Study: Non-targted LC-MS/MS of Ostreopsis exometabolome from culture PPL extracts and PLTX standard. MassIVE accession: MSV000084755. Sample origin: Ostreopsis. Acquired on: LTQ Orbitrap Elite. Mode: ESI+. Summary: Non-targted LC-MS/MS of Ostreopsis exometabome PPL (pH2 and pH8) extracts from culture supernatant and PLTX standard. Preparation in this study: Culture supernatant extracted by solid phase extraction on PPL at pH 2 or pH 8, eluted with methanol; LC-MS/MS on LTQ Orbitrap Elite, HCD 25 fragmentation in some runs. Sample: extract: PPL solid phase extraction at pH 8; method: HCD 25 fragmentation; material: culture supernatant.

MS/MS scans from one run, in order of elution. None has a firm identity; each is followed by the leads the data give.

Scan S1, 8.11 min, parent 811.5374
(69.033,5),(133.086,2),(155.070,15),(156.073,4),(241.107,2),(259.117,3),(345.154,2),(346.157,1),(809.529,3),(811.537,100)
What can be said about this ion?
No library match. Formula: undetermined. Fragments with one fitting formula: 155.070 C8H11O3+.

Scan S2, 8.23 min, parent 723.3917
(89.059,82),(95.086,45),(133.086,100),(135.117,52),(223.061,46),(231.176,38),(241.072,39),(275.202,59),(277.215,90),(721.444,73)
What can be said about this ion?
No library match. Formula: undetermined. Fragments with one fitting formula: 135.117 C10H15+, 95.086 C7H11+, 89.059 C4H9O2+. Commonly read as 89.059 (polyethylene glycol unit), though other structures fit.

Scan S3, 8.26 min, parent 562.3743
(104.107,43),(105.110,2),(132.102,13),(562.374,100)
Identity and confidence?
Tentatively LDGCC 22:6, CCC=CCC=CCC=CCC=CCC=CCC=CCCC(=O)OCC(O)COC(OCC[N+](C)(C)C)C(=O)[O-] or a related isomer (C32H51NO7, [M+H]+).
Structure candidates for C32H51NO7 [M+H]+, most likely first: LDGCC 22:6, CCC=CCC=CCC=CCC=CCC=CCC=CCCC(=O)OCC(O)COC(OCC[N+](C)(C)C)C(=O)[O-] (0.66); CCC=CCC=CCC=CCC=CCC=CCC=CCCC(=O)OC(CO)COC(OCC[N+](C)(C)C)C(=O)[O-] (in silico) (0.03); none of these (0.31)
